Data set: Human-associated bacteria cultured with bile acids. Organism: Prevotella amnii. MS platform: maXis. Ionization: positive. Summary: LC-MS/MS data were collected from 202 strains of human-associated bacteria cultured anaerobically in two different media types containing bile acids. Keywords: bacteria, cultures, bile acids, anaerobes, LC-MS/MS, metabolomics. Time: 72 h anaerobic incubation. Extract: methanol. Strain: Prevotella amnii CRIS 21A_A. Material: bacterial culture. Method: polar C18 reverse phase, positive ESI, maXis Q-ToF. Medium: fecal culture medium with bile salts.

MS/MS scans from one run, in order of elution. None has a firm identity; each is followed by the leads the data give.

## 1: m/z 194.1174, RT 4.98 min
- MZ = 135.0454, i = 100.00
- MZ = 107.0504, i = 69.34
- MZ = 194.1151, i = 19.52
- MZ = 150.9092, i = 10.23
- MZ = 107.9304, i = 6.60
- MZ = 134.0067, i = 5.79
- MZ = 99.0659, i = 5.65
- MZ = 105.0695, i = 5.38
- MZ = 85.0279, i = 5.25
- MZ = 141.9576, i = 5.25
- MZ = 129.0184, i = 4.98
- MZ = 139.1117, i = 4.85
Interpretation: The ion is C11H16NO2+. A better scan would help confirm this.
Annotated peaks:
  m/z 139.1117 C9H15O+ (loss of C2HNO)
  m/z 135.0454 C8H7O2+ (loss of C3H9N)
  m/z 107.0504 C7H7O+ (loss of C4H9NO)
  m/z 105.0695 C8H9+ (loss of C3H7NO2)
  m/z 85.0279 C4H5O2+ (loss of C7H11N)
Ranked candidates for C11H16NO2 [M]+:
  (4-carboxyphenyl)methyl-trimethylazanium, C[N+](C)(C)Cc1ccc(C(=O)O)cc1 (0.24)
  none of these (0.76)

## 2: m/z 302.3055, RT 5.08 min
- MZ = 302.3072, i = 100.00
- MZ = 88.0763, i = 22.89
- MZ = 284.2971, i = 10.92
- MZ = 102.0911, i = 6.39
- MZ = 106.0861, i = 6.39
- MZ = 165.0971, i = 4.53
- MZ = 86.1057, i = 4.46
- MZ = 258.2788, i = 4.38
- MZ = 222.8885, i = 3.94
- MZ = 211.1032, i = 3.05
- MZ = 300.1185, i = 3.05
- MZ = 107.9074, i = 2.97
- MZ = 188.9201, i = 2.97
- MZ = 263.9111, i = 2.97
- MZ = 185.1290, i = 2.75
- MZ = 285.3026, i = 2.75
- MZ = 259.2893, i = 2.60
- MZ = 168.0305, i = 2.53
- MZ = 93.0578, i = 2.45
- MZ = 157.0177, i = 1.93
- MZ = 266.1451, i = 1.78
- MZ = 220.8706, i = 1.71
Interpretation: The ion is C18H40NO2+.
Annotated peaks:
  m/z 302.3072 precursor
  m/z 284.2971 C18H38NO+ (loss of H2O)
  m/z 258.2788 C16H36NO+ (loss of C2H4O)
  m/z 106.0861 C4H12NO2+ (loss of C14H28)
  m/z 102.0911 C5H12NO+
  m/z 88.0763 C4H10NO+
Ranked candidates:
  stearic acid, CCCCCCCCCCCCCCCCCC(=O)O as [M+NH4]+ (0.30)
  2,2'-(Tetradecylimino)diethanol, CCCCCCCCCCCCCCN(CCO)CCO as [M+H]+ (0.22)
  none of these (0.48)

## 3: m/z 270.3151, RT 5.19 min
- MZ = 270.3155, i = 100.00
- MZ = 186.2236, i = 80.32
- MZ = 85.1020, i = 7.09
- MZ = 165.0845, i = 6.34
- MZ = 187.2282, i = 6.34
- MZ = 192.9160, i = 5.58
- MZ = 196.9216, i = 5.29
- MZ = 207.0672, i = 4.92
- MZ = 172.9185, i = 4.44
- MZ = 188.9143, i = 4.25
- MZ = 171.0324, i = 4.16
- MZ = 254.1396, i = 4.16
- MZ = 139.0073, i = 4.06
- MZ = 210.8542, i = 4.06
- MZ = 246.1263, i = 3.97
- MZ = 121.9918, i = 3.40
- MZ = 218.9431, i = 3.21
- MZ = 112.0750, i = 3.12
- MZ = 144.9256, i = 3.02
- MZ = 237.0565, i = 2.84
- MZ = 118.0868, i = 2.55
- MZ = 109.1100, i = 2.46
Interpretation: Ion formula probably C18H40N+.

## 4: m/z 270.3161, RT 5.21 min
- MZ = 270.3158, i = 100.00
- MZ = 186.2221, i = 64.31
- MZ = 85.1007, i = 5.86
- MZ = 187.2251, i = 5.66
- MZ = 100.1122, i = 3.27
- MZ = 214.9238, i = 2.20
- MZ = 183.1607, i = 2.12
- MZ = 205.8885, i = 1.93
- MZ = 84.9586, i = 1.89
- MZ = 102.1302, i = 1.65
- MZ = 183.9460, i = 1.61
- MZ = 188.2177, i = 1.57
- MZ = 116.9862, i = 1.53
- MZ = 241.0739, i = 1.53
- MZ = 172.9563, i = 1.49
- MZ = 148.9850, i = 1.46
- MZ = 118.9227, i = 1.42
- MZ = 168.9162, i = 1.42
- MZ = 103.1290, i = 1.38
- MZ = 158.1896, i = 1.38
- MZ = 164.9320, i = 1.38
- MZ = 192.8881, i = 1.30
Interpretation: The ion is C18H40N+. A better scan would help confirm this.
Annotated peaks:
  m/z 270.3158 precursor
  m/z 186.2221 C12H28N+ (loss of C6H12)
  m/z 100.1122 C6H14N+ (loss of C12H26)
  m/z 85.1007 C6H13+ (loss of C12H27N)

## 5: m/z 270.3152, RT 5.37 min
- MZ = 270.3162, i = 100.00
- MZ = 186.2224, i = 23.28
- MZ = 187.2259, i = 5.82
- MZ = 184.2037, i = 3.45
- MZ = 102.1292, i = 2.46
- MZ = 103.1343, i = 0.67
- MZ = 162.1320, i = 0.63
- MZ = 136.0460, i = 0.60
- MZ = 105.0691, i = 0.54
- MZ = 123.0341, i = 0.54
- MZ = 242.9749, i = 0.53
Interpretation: The ion is C18H40N+. Likely class: Organonitrogen compounds. A better scan would help confirm this.
Annotated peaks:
  m/z 270.3162 precursor
  m/z 186.2224 C12H28N+ (loss of C6H12)

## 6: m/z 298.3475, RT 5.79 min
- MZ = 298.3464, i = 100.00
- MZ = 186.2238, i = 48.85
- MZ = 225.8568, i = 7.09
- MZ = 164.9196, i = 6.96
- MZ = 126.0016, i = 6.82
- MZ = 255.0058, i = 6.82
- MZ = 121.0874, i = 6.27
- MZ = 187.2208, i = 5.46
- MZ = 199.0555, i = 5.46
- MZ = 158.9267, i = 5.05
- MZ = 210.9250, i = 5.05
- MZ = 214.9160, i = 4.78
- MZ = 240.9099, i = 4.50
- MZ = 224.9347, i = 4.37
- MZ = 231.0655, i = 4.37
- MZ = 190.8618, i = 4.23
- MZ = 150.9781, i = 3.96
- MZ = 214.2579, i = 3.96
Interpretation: The ion is C20H44N+. A better scan would help confirm this.

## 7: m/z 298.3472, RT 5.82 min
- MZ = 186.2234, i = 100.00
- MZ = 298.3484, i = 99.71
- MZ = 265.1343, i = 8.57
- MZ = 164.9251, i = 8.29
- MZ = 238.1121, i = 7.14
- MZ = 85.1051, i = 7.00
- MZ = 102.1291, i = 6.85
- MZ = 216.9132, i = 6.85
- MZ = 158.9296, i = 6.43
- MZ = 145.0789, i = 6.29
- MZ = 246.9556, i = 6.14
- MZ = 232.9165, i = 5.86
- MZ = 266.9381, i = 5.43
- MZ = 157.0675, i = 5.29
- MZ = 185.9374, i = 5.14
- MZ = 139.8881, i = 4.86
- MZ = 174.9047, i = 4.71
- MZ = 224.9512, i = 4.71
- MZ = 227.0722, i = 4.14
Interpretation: Ion formula probably C20H44N+.

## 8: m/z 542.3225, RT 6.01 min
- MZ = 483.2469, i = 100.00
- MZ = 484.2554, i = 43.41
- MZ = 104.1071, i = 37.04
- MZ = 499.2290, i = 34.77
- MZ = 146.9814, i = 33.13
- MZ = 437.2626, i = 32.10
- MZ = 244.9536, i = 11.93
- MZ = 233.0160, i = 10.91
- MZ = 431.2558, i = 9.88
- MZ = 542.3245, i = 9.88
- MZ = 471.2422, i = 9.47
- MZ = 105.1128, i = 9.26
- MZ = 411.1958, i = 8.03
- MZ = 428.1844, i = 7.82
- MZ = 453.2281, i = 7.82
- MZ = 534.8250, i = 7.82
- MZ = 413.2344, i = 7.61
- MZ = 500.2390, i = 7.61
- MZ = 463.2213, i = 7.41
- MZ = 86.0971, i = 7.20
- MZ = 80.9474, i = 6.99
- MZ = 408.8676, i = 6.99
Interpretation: Probably LPC 18:2, C26H50NO7P, as [M+Na]+. Another ion of the same compound would help confirm this.
Annotated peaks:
  m/z 542.3245 precursor
  m/z 483.2469 C23H41NaO7P+ (loss of C3H9N)
  m/z 437.2626 C19H43NaO7P+ (loss of C7H7N)
  m/z 428.1844 C18H32NNaO7P+ (loss of C8H18)
  m/z 146.9814 C2H5NaO4P+
  m/z 104.1071 C5H14NO+
  m/z 86.0971 C5H12N+

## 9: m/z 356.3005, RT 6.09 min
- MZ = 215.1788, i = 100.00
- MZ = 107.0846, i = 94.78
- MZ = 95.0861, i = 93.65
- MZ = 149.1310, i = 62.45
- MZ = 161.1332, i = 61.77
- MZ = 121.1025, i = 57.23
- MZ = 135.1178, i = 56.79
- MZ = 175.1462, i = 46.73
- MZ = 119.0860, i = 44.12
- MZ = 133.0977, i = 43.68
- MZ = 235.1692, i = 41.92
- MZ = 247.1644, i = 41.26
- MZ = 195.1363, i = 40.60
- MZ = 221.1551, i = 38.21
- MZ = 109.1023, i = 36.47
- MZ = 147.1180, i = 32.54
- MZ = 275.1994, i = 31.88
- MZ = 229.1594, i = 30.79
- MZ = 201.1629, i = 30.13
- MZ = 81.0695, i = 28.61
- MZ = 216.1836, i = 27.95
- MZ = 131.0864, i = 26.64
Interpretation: Small ions: 147.1180 C11H15+, 135.1178 C10H15+, 131.0864 C10H11+, 119.0860 C9H11+, 109.1023 C8H13+, 95.0861 C7H11+, 81.0695 C6H9+. No confident formula. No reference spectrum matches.

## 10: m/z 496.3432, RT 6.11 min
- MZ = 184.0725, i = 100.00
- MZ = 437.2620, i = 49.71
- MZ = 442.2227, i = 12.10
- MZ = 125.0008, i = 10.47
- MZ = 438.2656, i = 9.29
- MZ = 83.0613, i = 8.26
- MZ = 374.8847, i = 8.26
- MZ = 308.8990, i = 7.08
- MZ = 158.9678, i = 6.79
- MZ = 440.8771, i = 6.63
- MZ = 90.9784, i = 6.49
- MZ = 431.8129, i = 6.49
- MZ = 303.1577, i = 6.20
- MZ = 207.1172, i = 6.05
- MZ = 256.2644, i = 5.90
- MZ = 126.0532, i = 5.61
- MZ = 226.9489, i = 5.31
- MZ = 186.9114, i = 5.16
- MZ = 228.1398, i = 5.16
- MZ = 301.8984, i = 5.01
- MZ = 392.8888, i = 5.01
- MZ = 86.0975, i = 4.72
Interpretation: The ion is C24H51NO7P+. Likely class: Glycerophospholipids. A better scan would help confirm this.
Annotated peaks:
  m/z 303.1577 C11H28O7P+ (loss of C13H23N)
  m/z 256.2644 C16H34NO+
  m/z 228.1398 C15H18NO+
  m/z 207.1172 C16H15+
  m/z 184.0725 C9H12O4+•
  m/z 125.0008 C2H6O4P+
  m/z 86.0975 C5H12N+

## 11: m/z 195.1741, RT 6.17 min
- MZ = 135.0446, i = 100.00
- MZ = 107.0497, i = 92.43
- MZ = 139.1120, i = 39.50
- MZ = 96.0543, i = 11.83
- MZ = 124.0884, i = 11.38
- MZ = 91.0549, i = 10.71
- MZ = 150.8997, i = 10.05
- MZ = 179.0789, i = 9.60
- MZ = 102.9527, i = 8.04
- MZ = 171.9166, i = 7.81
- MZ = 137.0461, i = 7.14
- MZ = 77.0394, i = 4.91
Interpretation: Ion C13H23O+, likely [M+H]+ of C13H22O; structure open.

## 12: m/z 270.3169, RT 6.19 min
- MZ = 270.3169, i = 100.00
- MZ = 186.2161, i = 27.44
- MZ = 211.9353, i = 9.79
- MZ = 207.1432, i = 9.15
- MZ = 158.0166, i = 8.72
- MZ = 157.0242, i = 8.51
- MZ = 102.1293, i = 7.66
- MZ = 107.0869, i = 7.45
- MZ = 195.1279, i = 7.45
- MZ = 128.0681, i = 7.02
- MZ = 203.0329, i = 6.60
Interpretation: The ion is C18H40N+. A better scan would help confirm this.

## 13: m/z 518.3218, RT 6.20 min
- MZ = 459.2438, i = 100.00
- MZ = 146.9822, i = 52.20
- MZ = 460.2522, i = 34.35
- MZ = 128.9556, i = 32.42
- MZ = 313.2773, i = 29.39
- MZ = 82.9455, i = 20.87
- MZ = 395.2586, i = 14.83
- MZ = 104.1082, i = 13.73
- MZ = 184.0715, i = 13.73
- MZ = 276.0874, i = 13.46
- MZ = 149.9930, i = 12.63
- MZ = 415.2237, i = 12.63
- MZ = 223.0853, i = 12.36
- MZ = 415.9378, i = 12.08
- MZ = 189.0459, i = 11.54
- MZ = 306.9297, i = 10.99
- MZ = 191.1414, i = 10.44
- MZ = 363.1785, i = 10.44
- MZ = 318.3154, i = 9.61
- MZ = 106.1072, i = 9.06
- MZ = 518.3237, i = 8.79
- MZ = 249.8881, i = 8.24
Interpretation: Ion formula probably C24H50NNaO7P+.

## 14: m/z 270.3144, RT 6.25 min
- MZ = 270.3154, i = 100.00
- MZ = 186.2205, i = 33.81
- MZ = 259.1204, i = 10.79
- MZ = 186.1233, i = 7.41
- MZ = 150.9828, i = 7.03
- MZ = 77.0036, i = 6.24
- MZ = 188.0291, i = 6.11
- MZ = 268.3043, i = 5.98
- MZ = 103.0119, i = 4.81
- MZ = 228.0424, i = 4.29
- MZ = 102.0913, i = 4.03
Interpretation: The ion is C18H40N+. A better scan would help confirm this.

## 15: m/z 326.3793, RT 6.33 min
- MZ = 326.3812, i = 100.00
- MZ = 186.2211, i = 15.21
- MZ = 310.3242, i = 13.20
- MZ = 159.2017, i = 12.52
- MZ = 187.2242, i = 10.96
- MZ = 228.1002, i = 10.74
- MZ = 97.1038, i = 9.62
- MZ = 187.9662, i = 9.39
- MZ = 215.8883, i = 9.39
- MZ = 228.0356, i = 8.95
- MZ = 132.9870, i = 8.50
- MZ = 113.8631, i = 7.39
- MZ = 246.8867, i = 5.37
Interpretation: Ion formula probably C22H48N+. A better scan would help confirm this.

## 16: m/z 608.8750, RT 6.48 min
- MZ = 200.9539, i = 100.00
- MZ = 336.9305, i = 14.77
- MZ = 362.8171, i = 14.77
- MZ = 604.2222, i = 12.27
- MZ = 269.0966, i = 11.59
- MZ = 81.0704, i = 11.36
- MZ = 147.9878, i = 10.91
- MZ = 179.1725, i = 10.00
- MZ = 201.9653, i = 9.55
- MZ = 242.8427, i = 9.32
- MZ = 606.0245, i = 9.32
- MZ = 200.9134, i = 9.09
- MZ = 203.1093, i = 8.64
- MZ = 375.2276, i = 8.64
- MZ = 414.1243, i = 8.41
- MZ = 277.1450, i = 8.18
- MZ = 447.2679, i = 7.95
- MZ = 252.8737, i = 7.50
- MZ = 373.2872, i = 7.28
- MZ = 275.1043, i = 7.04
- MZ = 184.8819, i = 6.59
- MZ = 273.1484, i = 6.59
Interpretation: Likely inorganic or metal-containing ion. A better scan would help confirm this.

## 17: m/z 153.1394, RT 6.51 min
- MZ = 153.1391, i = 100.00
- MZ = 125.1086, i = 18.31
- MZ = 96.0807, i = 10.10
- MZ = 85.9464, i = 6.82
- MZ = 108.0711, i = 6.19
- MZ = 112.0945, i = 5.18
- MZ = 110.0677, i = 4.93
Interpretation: The ion is C9H17N2+. Likely class: Azepanes. A better scan would help confirm this.
Annotated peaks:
  m/z 153.1391 precursor
  m/z 125.1086 C7H13N2+ (loss of C2H4)
  m/z 96.0807 C6H10N+ (loss of C3H7N)

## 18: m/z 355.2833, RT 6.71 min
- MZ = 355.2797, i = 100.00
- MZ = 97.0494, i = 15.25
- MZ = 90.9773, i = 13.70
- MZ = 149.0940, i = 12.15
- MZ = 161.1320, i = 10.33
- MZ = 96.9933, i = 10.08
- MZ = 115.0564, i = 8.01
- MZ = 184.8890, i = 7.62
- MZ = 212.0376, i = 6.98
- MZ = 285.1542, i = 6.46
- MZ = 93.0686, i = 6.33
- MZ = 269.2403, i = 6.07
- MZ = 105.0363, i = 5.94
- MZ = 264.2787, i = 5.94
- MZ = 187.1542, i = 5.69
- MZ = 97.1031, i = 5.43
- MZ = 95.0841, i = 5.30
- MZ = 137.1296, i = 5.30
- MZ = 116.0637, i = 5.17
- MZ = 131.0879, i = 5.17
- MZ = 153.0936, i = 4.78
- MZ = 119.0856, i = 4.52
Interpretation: Small ions: 119.0856 C9H11+. No confident formula. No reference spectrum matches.

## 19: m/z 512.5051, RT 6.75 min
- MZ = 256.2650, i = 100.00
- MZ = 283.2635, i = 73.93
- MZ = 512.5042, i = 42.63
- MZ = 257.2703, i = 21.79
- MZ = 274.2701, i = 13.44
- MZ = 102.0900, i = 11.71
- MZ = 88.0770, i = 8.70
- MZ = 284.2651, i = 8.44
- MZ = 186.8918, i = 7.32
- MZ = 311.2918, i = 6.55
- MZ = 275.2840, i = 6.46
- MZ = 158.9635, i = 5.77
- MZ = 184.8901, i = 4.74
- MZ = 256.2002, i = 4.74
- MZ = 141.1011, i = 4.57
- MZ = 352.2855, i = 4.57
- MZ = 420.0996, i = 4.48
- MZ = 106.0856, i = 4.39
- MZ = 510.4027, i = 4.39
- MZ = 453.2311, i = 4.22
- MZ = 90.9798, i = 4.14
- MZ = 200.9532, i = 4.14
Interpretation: The ion is C32H66NO3+. A better scan would help confirm this.
Annotated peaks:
  m/z 512.5042 precursor
  m/z 283.2635 C18H35O2+
  m/z 256.2650 C16H34NO+
  m/z 106.0856 C4H12NO2+

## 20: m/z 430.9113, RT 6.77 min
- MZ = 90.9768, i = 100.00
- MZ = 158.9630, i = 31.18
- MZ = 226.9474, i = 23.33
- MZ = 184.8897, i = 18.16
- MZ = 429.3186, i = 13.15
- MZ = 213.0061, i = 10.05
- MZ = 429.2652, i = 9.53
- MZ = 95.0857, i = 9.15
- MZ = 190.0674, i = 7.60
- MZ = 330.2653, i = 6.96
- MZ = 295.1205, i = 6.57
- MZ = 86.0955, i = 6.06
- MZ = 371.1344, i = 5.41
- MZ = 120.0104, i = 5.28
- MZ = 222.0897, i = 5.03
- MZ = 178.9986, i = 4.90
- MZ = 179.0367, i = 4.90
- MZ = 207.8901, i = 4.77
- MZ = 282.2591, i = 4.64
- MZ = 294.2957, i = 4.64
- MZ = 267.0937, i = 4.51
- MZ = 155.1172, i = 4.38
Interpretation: Likely inorganic or metal-containing ion. A better scan would help confirm this.

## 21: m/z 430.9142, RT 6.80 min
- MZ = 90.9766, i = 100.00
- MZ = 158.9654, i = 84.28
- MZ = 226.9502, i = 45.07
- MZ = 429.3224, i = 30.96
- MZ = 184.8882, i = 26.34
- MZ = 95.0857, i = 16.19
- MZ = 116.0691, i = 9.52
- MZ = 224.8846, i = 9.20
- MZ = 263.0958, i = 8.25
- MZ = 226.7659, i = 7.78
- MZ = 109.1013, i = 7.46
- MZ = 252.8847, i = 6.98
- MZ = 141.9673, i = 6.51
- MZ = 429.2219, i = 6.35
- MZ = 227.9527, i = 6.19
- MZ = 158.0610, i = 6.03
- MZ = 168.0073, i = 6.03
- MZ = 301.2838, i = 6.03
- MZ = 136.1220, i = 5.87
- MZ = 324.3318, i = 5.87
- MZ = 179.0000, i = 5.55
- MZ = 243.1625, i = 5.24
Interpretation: Likely inorganic or metal-containing ion.

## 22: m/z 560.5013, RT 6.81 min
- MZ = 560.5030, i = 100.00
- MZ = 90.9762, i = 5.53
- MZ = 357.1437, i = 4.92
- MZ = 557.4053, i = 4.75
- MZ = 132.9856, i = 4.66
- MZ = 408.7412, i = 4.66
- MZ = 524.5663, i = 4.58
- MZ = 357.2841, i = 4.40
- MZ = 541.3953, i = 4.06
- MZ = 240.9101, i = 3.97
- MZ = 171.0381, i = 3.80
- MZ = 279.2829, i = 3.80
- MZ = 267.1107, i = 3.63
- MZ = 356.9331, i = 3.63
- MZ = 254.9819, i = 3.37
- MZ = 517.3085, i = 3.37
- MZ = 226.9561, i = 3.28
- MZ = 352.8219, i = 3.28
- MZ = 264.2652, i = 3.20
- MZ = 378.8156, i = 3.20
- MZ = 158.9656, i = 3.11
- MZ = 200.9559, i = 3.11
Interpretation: The ion is C34H67NNaO3+. Another ion of the same compound would help confirm this.
